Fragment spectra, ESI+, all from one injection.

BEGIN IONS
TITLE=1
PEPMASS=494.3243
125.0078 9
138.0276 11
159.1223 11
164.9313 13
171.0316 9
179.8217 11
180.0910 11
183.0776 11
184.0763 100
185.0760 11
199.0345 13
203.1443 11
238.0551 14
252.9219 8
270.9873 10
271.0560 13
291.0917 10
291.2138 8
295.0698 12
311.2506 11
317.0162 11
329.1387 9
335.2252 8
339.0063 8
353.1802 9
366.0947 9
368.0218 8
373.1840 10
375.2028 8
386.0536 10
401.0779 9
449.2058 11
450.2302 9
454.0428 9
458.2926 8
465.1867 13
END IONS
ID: Tentatively the lipid LPC 16:1 (C24H48NO7P, [M+H]+). RT 378 s.

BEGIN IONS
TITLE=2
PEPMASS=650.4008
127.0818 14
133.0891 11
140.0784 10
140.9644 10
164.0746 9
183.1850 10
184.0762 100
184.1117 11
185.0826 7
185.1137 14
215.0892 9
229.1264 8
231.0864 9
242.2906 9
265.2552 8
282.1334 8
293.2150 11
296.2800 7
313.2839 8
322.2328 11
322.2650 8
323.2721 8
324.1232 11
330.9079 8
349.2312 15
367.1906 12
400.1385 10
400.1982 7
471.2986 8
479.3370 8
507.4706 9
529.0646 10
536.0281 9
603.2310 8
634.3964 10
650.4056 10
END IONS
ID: Best ion formula, uncertain: C32H61NO10P+. This scan alone may not settle the call. (p = 0.83). RT 426 s.
Fragment ions: 133.0891 C9H11N+• | 184.1117 C13H14N+ | 231.0864 C10H15O6+ | 282.1334 C14H20NO5+ | 293.2150 C21H27N+• | 324.1232 C19H18NO4+ | 400.1385 C14H27NO10P+ | 479.3370 C28H47O6+ | 650.4056 C32H61NO10P+ (precursor)

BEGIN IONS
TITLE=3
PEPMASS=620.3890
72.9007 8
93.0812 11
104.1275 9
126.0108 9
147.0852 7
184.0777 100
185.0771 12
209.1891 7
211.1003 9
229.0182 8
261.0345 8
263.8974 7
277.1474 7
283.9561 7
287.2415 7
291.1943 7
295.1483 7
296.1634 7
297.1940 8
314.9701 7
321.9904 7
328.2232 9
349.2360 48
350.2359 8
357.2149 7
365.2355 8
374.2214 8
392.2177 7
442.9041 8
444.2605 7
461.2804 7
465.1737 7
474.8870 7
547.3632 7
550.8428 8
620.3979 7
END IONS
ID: Best ion formula, uncertain: C31H59NO9P+. This scan alone may not settle the call. Much of the strong signal is not assigned to this ion. RT 441 s.

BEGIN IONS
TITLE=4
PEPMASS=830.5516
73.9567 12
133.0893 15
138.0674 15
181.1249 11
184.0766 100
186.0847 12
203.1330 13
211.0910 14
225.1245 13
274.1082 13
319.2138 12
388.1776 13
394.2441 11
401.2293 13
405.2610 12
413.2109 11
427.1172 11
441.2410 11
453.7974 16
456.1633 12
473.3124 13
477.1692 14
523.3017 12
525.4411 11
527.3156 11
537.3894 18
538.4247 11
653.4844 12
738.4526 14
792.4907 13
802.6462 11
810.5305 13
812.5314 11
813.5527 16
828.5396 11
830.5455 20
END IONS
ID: Best ion formula, uncertain: C44H81NO11P+. This scan alone may not settle the call. (p = 0.88). RT 485 s.
Fragment ions: 133.0893 C9H11N+• | 225.1245 C9H22O4P+ | 274.1082 C15H16NO4+ | 319.2138 C19H29NO3+• | 388.1776 C21H26NO6+ | 394.2441 C18H36NO8+ | 401.2293 C17H38O8P+ | 473.3124 C25H45O8+ | 523.3017 C25H48O9P+ | 525.4411 C32H62O3P+ | 527.3156 C28H48O7P+ | 537.3894 C28H58O7P+ | 538.4247 C28H61NO6P+ | 813.5527 C44H80NO10P+•

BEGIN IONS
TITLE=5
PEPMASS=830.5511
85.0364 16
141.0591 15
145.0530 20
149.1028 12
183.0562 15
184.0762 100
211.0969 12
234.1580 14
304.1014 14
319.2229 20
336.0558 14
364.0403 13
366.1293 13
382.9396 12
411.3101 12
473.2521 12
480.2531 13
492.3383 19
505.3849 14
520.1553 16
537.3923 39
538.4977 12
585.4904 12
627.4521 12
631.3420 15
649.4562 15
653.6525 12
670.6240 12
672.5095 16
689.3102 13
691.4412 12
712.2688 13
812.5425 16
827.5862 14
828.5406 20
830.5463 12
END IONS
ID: Best ion formula, uncertain: C44H81NO11P+. (p = 0.81). RT 506 s.
Fragment ions: 145.0530 C9H7NO+• | 211.0969 C11H15O4+ | 411.3101 C24H43O5+ | 473.2521 C20H42O10P+ | 492.3383 C29H49O4P+• | 537.3923 C28H58O7P+ | 538.4977 C37H64NO+ | 672.5095 C41H71NO4P+ | 691.4412 C35H66NO10P+• | 812.5425 C44H79NO10P+ (loss of H2O)

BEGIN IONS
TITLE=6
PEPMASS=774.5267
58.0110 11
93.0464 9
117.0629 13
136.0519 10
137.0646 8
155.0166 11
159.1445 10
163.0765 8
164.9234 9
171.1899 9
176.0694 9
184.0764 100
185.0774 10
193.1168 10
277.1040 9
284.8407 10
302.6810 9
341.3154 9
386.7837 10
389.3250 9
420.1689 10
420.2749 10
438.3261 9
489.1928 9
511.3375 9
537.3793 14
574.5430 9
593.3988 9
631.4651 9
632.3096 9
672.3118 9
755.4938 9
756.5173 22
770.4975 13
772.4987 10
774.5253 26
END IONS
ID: Probably PS 35:2, C41H76NO10P, as [M+H]+. (p = 0.75). RT 533 s.
Fragment ions: 277.1040 C8H22O8P+ | 389.3250 C22H45O5+ | 420.2749 C24H38NO5+ | 511.3375 C25H52O8P+ | 537.3793 C31H53O7+ | 574.5430 C34H72NO5+ | 756.5173 C41H75NO9P+ (loss of H2O) | 774.5253 C41H77NO10P+ (precursor)

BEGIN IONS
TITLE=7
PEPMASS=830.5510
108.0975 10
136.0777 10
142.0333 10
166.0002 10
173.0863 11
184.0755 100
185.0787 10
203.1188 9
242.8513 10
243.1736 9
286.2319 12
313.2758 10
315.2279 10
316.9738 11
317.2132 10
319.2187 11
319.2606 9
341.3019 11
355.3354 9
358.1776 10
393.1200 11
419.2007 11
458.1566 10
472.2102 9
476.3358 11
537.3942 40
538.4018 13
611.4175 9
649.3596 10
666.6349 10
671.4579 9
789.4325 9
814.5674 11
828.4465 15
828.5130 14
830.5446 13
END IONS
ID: Best ion formula, uncertain: C44H81NO11P+. (p = 0.60). RT 539 s.
Fragment ions: 243.1736 C17H23O+ | 313.2758 C22H35N+• | 355.3354 C26H43+ | 358.1776 C17H29NO5P+ | 472.2102 C22H35NO8P+ | 476.3358 C28H46NO5+ | 538.4018 C31H57NO4P+ | 649.3596 C31H56NO11P+• | 830.5446 C44H81NO11P+ (precursor)

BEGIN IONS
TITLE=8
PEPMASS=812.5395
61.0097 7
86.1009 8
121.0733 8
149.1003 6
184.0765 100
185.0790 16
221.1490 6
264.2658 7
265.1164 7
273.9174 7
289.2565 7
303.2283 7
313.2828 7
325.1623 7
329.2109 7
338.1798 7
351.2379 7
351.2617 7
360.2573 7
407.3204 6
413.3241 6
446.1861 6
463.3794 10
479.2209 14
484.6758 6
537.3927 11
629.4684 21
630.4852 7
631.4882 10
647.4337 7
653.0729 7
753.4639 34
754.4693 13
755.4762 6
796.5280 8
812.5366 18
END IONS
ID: Best ion formula, uncertain: C44H79NO10P+. (p = 0.58). RT 550 s.
Fragment ions: 329.2109 C21H29O3+ | 351.2379 C17H35O7+ | 413.3241 C24H45O5+ | 446.1861 C27H29NO3P+ | 463.3794 C29H51O4+ | 537.3927 C28H58O7P+ | 629.4684 C39H66O4P+ | 647.4337 C41H59O6+ | 812.5366 C44H79NO10P+ (precursor)

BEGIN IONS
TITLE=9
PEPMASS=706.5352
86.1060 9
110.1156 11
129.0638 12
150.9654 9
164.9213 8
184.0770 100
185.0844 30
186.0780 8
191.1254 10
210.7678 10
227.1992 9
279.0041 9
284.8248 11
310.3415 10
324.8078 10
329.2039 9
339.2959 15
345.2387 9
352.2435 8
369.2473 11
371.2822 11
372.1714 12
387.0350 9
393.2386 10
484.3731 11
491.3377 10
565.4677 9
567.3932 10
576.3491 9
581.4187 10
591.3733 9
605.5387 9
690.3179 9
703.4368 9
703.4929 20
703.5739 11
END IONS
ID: Best ion formula, uncertain: C38H77NO8P+. RT 577 s.

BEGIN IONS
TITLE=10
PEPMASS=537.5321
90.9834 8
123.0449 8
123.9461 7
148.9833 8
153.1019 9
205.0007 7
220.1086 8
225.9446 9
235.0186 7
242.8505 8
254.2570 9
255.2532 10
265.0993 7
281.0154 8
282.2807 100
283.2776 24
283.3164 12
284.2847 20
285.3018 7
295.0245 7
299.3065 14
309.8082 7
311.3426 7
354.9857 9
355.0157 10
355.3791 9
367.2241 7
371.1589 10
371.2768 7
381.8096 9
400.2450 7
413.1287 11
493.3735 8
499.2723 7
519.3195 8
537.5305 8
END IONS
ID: Best ion formula, uncertain: C34H69N2O2+. This scan alone may not settle the call. (p = 0.82). RT 644 s.
Fragment ions: 123.0449 C7H7O2+ | 153.1019 C8H13N2O+ | 282.2807 C18H36NO+ | 299.3065 C18H39N2O+ | 311.3426 C20H43N2+ | 537.5305 C34H69N2O2+ (precursor)
Candidates for C34H68N2O2 [M+H]+, with the chance of each: N-[2-(hexadecanoylamino)ethyl]hexadecanamide, CCCCCCCCCCCCCCCC(=O)NCCNC(=O)CCCCCCCCCCCCCCC: 23% | 2-hexyl-N-[2-(2-hexyldecanoylamino)ethyl]decanamide, CCCCCCCCC(CCCCCC)C(=O)NCCNC(=O)C(CCCCCC)CCCCCCCC: 7% | 2-pentyl-N-[2-(2-pentylundecanoylamino)ethyl]undecanamide, CCCCCCCCCC(CCCCC)C(=O)NCCNC(=O)C(CCCCC)CCCCCCCCC: 3% | none of these: 67%

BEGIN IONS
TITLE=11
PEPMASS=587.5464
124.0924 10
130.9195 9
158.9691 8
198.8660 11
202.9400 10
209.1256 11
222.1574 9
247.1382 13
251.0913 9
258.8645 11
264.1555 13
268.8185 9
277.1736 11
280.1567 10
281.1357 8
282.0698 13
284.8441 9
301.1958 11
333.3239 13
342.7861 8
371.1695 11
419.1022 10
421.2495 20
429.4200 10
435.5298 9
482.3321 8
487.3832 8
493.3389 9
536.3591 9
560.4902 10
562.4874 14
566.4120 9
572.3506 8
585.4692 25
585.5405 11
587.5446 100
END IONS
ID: Best ion formula, uncertain: C36H72N2NaO2+. Another ion of the same compound would help confirm this. RT 648 s.

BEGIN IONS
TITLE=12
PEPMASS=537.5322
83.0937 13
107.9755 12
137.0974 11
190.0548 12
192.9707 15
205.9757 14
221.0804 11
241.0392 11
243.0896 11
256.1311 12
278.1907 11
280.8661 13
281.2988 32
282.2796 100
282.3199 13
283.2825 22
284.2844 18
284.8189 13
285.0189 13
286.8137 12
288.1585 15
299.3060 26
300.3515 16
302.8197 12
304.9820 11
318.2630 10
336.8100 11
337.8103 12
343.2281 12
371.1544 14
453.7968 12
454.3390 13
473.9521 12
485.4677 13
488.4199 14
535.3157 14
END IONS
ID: Best ion formula, uncertain: C34H69N2O2+. Much of the strong signal is not assigned to this ion. RT 660 s.

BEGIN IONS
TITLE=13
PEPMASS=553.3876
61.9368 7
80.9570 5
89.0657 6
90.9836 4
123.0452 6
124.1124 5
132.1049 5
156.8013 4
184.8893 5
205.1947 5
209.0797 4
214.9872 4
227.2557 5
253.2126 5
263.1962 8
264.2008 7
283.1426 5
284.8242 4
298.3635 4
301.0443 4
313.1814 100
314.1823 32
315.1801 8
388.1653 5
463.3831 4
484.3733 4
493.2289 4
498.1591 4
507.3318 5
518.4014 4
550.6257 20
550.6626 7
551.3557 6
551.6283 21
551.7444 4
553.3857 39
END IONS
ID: Tentatively vitamin e succinate, Cc1c(C)c2c(c(C)c1OC(=O)CCC(=O)O)CCC(C)(CCCC(C)CCCC(C)CCCC(C)C)O2 or a related isomer (C33H54O5, [M+Na]+). This scan alone may not settle the call. (p = 0.57). RT 664 s.
Fragment ions: 205.1947 C15H25+ | 253.2126 C14H30NaO2+ | 313.1814 C20H25O3+ | 553.3857 C33H54NaO5+ (precursor)
Candidates for C33H54O5 [M+Na]+, with the chance of each: vitamin e succinate, Cc1c(C)c2c(c(C)c1OC(=O)CCC(=O)O)CCC(C)(CCCC(C)CCCC(C)CCCC(C)C)O2: 57% | CC(=O)Oc1c(C)c(C)c2c(c1C)CC(OC(C)=O)C(C)(CCCC(C)CCCC(C)CCCC(C)C)O2: 3% | none of these: 40%

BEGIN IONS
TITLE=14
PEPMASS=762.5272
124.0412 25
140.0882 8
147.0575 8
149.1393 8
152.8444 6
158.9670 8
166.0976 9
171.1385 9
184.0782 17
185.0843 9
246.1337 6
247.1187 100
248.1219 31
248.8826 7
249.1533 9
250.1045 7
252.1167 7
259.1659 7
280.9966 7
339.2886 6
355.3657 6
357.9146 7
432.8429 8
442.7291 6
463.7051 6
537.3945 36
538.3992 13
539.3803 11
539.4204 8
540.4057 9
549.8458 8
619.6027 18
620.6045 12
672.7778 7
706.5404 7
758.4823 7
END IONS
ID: The ion is C40H77NO10P+. This scan alone may not settle the call. (p = 0.91). RT 796 s.
Fragment ions: 171.1385 C10H19O2+ | 246.1337 C11H20NO5+ | 247.1187 C11H19O6+ | 339.2886 C21H39O3+ | 539.4204 C32H60O4P+ | 540.4057 C27H59NO7P+ | 706.5404 C38H77NO8P+ (loss of C2O2)

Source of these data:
Species: Mus musculus
Mass spectrometer: maXis
Study design: Metabolomes of organs from germ-free and specific pathogen free female mice were profiled to see how the microbiota shapes the chemistry of many body sites. Tissues were extracted with ethanol-water or methanol-water, with blanks and pooled mixes included.
Genotype: germ free
Health: healthy
Method: extraction methanol-water (1:1); C18 positive ESI
Sex: female
Extract: methanol-water (1:1)
Title: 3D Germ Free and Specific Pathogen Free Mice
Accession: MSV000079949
